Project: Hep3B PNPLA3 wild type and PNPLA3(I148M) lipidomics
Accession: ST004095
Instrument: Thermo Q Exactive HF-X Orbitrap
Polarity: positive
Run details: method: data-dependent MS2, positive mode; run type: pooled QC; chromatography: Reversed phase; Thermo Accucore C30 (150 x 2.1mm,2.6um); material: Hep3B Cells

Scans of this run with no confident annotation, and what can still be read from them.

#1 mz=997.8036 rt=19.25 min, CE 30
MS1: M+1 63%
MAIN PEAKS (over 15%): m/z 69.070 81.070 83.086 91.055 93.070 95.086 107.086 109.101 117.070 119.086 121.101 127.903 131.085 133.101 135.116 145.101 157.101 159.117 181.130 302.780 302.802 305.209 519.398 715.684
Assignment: Formula: undetermined. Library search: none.

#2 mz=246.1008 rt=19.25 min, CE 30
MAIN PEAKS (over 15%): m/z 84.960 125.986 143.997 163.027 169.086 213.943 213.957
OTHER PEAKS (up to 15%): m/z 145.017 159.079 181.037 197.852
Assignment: Reads as calcium adduct ion (CaC9H20NO4+). Estimated probability 0.51.

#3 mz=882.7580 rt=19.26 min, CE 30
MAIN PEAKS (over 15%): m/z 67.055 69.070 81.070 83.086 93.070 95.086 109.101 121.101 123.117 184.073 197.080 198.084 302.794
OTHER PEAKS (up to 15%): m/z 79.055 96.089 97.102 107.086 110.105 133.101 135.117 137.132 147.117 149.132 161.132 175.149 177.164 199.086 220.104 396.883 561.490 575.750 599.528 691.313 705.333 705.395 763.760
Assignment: Formula: undetermined. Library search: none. The spectrum may be mixed.

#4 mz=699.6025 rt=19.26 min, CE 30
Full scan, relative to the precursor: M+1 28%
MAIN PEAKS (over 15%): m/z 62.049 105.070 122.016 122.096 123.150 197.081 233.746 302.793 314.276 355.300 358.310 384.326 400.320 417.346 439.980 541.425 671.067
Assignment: Formula: undetermined. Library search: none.

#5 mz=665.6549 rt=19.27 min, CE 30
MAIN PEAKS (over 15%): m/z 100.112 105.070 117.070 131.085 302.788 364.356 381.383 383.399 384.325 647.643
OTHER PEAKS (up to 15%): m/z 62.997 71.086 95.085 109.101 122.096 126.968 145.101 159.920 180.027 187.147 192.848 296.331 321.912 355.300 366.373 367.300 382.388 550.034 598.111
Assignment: Tentative composition C42H85N2O3+. The spectrum may be mixed.

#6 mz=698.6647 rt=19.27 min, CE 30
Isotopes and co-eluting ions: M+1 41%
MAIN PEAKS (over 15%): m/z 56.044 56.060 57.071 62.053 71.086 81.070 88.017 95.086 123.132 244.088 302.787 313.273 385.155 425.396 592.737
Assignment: The ion is C43H88NO5+.

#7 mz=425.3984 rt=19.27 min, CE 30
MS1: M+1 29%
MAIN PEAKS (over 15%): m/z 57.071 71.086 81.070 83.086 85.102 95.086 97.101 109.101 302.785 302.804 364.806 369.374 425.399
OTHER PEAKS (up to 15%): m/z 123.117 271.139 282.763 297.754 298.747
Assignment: A weak lead: MG 24:0, C27H54O4, [M+H-H2O]+. Estimated probability 0.67.
Peaks:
  m/z 425.399 C27H53O3+ (precursor)
  m/z 369.374 C24H49O2+
  m/z 123.117 C9H15+
  m/z 109.101 C8H13+
  m/z 97.101 C7H13+
  m/z 95.086 C7H11+
  m/z 85.102 C6H13+
  m/z 83.086 C6H11+
  m/z 81.070 C6H9+
  m/z 71.086 C5H11+
  m/z 57.071 C4H9+

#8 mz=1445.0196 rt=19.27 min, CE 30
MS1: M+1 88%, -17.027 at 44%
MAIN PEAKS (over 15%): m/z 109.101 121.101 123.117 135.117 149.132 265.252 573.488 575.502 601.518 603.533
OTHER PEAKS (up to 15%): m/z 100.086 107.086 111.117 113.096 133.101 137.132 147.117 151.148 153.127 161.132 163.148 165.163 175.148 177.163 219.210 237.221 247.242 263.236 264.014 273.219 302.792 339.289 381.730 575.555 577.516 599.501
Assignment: The ion is C79H148NO17P2+. Some main peaks are unassigned, so the spectrum may be mixed.

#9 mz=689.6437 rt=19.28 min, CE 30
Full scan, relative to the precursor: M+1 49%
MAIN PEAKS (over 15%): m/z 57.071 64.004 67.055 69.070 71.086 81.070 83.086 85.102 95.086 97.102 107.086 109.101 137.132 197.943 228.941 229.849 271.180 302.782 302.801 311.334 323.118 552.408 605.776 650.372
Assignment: Tentative composition C45H85O4+.
Peaks:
  m/z 137.132 C10H17+
  m/z 109.101 C8H13+
  m/z 107.086 C8H11+
  m/z 97.102 C7H13+
  m/z 95.086 C7H11+
  m/z 85.102 C6H13+
  m/z 83.086 C6H11+
  m/z 81.070 C6H9+
  m/z 71.086 C5H11+
  m/z 69.070 C5H9+
  m/z 67.055 C5H7+
  m/z 57.071 C4H9+

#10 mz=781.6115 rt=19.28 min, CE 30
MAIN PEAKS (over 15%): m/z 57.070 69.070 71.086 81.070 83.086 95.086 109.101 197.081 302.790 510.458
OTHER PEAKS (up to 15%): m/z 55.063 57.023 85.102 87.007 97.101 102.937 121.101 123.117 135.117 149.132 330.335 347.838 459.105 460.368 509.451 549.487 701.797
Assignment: Formula: undetermined. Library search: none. The spectrum may be mixed.

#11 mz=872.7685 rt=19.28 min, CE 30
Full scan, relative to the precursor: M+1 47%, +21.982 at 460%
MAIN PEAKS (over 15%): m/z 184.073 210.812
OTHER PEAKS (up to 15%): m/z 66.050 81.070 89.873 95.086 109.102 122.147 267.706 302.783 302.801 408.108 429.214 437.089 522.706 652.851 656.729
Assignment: Formula: undetermined. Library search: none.

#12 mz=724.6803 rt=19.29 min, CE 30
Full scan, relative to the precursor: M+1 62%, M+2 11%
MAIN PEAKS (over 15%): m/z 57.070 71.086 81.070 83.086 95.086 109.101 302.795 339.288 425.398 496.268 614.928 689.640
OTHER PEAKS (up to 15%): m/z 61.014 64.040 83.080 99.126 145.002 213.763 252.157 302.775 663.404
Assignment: Tentative composition C45H90NO5+.

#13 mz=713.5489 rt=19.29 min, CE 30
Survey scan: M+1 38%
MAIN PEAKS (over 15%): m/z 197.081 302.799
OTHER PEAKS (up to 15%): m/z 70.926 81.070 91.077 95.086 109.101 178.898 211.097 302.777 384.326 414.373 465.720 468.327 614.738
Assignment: Formula: undetermined. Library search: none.

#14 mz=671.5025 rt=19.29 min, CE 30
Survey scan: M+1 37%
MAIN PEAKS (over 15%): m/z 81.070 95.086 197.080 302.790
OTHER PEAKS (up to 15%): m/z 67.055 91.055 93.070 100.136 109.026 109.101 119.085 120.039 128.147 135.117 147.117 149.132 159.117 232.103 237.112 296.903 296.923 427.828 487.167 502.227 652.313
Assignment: Formula: undetermined. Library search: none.

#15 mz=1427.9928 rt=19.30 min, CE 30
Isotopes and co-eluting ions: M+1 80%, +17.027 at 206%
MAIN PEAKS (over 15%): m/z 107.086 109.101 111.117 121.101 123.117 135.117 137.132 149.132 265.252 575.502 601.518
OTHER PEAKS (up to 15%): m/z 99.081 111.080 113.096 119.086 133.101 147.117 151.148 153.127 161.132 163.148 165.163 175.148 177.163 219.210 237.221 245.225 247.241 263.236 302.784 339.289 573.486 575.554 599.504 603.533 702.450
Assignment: The ion is C79H145O17P2+. Estimated probability 0.96.
Peaks:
  m/z 237.221 C16H29O+
  m/z 219.210 C16H27+
  m/z 177.163 C13H21+
  m/z 175.148 C13H19+
  m/z 165.163 C12H21+
  m/z 163.148 C12H19+
  m/z 161.132 C12H17+
  m/z 153.127 C10H17O+
  m/z 151.148 C11H19+
  m/z 149.132 C11H17+
  m/z 147.117 C11H15+
  m/z 137.132 C10H17+
  m/z 135.117 C10H15+
  m/z 133.101 C10H13+
  m/z 123.117 C9H15+
  m/z 121.101 C9H13+
  m/z 119.086 C9H11+
  m/z 113.096 C7H13O+
  m/z 111.117 C8H15+
  m/z 111.080 C7H11O+
  m/z 109.101 C8H13+
  m/z 107.086 C8H11+
  m/z 99.081 C6H11O+

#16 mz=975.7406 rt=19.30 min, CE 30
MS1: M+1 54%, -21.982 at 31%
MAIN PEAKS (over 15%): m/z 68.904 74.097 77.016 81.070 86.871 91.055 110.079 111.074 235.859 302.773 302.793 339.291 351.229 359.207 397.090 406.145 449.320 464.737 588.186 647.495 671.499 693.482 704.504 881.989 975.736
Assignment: The ion is C63H100NaO6+. This ion alone may not settle the call. Some main peaks are unassigned, so the spectrum may be mixed.
